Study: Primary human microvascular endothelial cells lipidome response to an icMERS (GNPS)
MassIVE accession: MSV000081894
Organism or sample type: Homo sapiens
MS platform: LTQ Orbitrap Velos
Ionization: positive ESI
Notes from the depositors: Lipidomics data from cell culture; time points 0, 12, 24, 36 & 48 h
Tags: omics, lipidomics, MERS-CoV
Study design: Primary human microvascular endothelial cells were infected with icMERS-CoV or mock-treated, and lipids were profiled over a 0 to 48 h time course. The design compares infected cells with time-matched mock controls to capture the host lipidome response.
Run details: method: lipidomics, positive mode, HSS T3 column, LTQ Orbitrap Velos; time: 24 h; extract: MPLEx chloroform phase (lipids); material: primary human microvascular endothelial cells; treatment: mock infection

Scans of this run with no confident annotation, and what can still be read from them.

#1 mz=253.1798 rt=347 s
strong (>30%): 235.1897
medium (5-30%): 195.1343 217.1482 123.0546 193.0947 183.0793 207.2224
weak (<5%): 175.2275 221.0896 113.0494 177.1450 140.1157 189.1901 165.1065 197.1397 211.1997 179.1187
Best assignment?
Ion formula C15H25O3+; adduct and structure open. A better scan would help confirm this. Some main peaks are unassigned, so the spectrum may be mixed.

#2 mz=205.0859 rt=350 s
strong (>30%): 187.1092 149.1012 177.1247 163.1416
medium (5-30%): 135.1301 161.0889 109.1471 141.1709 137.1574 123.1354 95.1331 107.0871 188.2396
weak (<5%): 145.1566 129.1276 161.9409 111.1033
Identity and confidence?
Tentative composition C12H13O3+. A better scan would help confirm this. Some main peaks are unassigned, so the spectrum may be mixed.

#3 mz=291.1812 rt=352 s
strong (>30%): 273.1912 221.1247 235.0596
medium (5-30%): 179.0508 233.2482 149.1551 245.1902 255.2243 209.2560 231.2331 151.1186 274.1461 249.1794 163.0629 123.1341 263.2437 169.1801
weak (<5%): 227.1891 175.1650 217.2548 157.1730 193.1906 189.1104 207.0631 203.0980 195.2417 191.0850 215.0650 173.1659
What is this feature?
Tentative composition C14H27O6+. The call may need more than this one scan. Some main peaks are unassigned, so the spectrum may be mixed.

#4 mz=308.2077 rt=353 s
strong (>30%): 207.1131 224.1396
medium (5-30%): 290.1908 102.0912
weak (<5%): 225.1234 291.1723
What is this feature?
Low-mass fragments fit 102.0912 C5H12NO+.

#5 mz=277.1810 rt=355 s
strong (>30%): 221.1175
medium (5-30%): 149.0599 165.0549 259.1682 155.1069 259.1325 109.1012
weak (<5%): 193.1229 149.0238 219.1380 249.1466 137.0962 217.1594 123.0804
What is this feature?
Precursor loses C4H8 to 221.1175. Low-mass fragments fit 155.1069 C9H15O2+, 109.1012 C8H13+.

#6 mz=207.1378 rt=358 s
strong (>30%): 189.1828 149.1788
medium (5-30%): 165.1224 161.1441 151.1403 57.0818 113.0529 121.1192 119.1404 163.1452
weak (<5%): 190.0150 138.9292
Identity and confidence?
Ion formula C13H19O2+; adduct and structure open. A better scan would help confirm this. Some main peaks are unassigned, so the spectrum may be mixed.

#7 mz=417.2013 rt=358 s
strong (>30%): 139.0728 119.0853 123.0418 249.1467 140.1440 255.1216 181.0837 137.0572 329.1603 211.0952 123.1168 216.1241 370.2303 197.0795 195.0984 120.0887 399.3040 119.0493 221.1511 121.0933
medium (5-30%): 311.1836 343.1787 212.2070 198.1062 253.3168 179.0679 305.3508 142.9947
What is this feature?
Low-mass fragments fit 140.1440 C9H18N+, 123.1168 C9H15+, 119.0853 C9H11+.

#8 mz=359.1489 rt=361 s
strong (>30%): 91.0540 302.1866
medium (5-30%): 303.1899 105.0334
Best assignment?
Ion formula C20H23O6+; adduct and structure open. A better scan would help confirm this. (p = 0.91).
Peak formulas, by exact mass: 91.0540: C7H7+ | 105.0334: C7H5O+

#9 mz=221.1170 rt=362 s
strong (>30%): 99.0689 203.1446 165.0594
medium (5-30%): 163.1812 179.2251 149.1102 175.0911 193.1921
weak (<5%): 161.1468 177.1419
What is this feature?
Ion formula C13H17O3+; adduct and structure open. A better scan would help confirm this. Some main peaks are unassigned, so the spectrum may be mixed.

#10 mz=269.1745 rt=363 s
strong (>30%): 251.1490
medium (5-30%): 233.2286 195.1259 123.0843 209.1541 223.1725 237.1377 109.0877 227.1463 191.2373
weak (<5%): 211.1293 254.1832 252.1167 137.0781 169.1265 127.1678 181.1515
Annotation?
Ion formula C15H25O4+; adduct and structure open. A better scan would help confirm this. Some main peaks are unassigned, so the spectrum may be mixed.

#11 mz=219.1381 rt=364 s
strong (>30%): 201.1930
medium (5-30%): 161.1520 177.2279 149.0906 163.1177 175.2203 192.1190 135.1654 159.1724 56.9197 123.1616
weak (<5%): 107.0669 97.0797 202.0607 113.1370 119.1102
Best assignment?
Ion formula C14H19O2+; adduct and structure open. A better scan would help confirm this. Some main peaks are unassigned, so the spectrum may be mixed.

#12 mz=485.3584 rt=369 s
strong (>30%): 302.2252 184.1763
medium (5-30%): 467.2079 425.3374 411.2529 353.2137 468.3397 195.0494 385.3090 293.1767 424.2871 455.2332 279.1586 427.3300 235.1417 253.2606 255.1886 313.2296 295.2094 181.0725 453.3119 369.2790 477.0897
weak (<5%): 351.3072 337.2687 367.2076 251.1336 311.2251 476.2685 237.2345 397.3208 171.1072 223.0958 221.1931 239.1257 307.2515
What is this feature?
Ion formula C26H49N2O6+; adduct and structure open. A better scan would help confirm this. Some main peaks are unassigned, so the spectrum may be mixed.

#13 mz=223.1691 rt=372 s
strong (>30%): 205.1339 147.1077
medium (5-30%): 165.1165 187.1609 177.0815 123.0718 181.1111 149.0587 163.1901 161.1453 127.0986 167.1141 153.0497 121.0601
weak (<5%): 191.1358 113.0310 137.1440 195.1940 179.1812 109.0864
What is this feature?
Ion formula C14H23O2+; adduct and structure open. A better scan would help confirm this. Some main peaks are unassigned, so the spectrum may be mixed.

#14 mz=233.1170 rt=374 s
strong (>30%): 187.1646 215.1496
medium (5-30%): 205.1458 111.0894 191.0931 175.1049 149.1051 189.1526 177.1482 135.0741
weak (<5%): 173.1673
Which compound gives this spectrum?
Ion formula C14H17O3+; adduct and structure open. A better scan would help confirm this. Some main peaks are unassigned, so the spectrum may be mixed.

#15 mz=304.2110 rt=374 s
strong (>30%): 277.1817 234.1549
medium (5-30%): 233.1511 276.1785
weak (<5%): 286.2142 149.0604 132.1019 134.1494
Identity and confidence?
Tentative composition C15H30NO5+. A better scan would help confirm this.

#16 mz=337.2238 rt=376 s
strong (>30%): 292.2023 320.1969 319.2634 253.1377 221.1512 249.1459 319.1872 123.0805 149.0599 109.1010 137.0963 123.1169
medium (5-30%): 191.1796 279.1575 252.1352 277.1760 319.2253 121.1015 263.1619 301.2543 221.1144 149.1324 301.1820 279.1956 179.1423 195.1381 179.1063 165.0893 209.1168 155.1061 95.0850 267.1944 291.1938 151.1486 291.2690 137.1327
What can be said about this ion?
Precursor loses NH3 to 320.1969, CH3NO to 292.2023. Low-mass fragments fit 151.1486 C11H19+, 149.1324 C11H17+, 137.1327 C10H17+, 137.0963 C9H13O+, 123.1169 C9H15+, 123.0805 C8H11O+, 121.1015 C9H13+, 109.1010 C8H13+, 95.0850 C7H11+.
